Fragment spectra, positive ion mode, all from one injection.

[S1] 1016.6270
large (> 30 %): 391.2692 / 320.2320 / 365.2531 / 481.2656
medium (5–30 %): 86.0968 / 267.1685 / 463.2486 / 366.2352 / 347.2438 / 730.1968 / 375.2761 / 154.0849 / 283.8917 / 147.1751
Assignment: Tentatively CCCCCCCCCC1CC(=O)NC(CCC(=O)O)C(=O)NC(CC(C)C)C(=O)NC(CC(C)C)C(=O)NC(C(C)C)C(=O)NC(CC(=O)O)C(=O)NC(CC(C)C)C(=O)NC(CC(C)C)C(=O)O1 or a related isomer (C50H87N7O13, [M+Na]+). RT = 10.9 min.
Possible structures for C50H87N7O13 [M+Na]+ (probability): Lipopeptide NO, CC(C)CCCCCCC1CC(=O)NC(CCC(=O)O)C(=O)NC(CC(C)C)C(=O)NC(CC(C)C)C(=O)NC(C(C)C)C(=O)NC(CC(=O)O)C(=O)NC(CC(C)C)C(=O)NC(CC(C)C)C(=O)O1 (0.13); CCCCCCCCCC1CC(=O)NC(CCC(=O)O)C(=O)NC(CC(C)C)C(=O)NC(CC(C)C)C(=O)NC(C(C)C)C(=O)NC(CC(=O)O)C(=O)NC(CC(C)C)C(=O)NC(CC(C)C)C(=O)O1 (0.07); other (0.80)
Annotated peaks: 86.0968 = C5H12N+; 267.1685 = C12H24N2NaO3+; 320.2320 = C16H31N3NaO2+; 366.2352 = C14H32N5O6+

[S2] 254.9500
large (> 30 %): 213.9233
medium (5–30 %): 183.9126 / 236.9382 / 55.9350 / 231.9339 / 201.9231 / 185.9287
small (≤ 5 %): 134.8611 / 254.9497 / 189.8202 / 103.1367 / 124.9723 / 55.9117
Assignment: Reads as inorganic or metal-containing ion. RT = 14.1 min

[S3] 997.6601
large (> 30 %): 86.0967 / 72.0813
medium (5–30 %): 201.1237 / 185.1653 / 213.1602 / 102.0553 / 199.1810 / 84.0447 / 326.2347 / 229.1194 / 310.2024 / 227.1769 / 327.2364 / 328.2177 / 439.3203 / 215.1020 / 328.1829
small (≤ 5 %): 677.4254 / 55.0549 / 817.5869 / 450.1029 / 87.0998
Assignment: No confident formula. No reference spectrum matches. RT = 10.9 min

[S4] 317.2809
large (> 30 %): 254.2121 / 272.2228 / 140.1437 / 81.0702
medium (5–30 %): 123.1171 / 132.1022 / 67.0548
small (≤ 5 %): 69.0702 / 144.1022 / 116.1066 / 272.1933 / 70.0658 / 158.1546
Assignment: Neutral losses: C2H7N to 272.2228. Ranked ion formulas (unconfirmed): C17H37N2O3+ (score 0.86, explains 97%). The first would be C17H36N2O3 as [M+H]+. Assuming C17H37N2O3+: main product ions: 272.2228 C15H30NO3+, 254.2121 C15H28NO2+, 140.1437 C9H18N+, 132.1022 C6H14NO2+, 123.1171 C9H15+, 81.0702 C6H9+, 69.0702 C5H9+, 67.0548 C5H7+. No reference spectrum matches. RT = 5.8 min

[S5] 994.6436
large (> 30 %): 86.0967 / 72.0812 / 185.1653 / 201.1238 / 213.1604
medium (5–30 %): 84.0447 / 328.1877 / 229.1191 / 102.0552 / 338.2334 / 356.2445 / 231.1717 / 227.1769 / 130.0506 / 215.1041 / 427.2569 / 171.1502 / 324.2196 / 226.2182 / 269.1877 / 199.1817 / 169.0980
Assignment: Tentatively CC(C)CCCCCCCC1CC(=O)NC(CCC(=O)O)C(=O)NC(CC(C)C)C(=O)NC(CC(C)C)C(=O)NC(C(C)C)C(=O)NC(CC(=O)O)C(=O)NC(CC(C)C)C(=O)NC(C(C)C)C(=O)O1 or a related isomer (C50H87N7O13, [M+H]+). Likely class: Peptidomimetics. RT = 11.3 min.
Possible structures for C50H87N7O13 [M+H]+ (probability): CC(C)CCCCCCCC1CC(=O)NC(CCC(=O)O)C(=O)NC(CC(C)C)C(=O)NC(CC(C)C)C(=O)NC(C(C)C)C(=O)NC(CC(=O)O)C(=O)NC(CC(C)C)C(=O)NC(C(C)C)C(=O)O1 (0.26); CCC(C)CCCCCCC1CC(=O)NC(CCC(=O)O)C(=O)NC(CC(C)C)C(=O)NC(CC(C)C)C(=O)NC(C(C)C)C(=O)NC(CC(=O)O)C(=O)NC(CC(C)C)C(=O)NC(C(C)C)C(=O)O1 (0.04); other (0.70)
Annotated peaks: 72.0812 = C4H10N+; 84.0447 = C4H6NO+; 86.0967 = C5H12N+; 102.0552 = C4H8NO2+; 130.0506 = C5H8NO3+; 169.0980 = C8H13N2O2+; 171.1502 = C9H19N2O+; 185.1653 = C10H21N2O+; 199.1817 = C11H23N2O+; 201.1238 = C9H17N2O3+; 213.1604 = C11H21N2O2+; 226.2182 = C14H28NO+; 227.1769 = C12H23N2O2+; 229.1191 = C10H17N2O4+; 231.1717 = C11H23N2O3+; 269.1877 = C14H25N2O3+; 324.2196 = C19H26N5+

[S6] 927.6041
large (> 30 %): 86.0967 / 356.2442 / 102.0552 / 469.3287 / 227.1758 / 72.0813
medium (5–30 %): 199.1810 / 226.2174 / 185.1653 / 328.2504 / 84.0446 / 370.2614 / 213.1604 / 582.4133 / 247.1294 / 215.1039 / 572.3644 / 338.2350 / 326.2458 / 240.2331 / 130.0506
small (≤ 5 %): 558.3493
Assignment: Ion C46H83N6O13+, likely [M+H]+ of C46H82N6O13; structure open. RT = 10.5 min.
Annotated peaks: 72.0813 = C4H10N+; 84.0446 = C4H6NO+; 86.0967 = C5H12N+; 102.0552 = C4H8NO2+; 130.0506 = C5H8NO3+; 185.1653 = C10H21N2O+; 199.1810 = C11H23N2O+; 213.1604 = C11H21N2O2+; 226.2174 = C14H28NO+; 227.1758 = C12H23N2O2+; 240.2331 = C15H30NO+; 247.1294 = C10H19N2O5+; 582.4133 = C31H56N3O7+

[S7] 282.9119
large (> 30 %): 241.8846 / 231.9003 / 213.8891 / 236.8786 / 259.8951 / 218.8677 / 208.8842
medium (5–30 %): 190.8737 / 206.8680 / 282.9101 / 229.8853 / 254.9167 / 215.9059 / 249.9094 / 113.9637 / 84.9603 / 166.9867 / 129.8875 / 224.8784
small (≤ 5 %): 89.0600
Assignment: Reads as inorganic or metal-containing ion. RT = 13.7 min

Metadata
Source given for the study: AH 48
Instrument: Q Exactive
Study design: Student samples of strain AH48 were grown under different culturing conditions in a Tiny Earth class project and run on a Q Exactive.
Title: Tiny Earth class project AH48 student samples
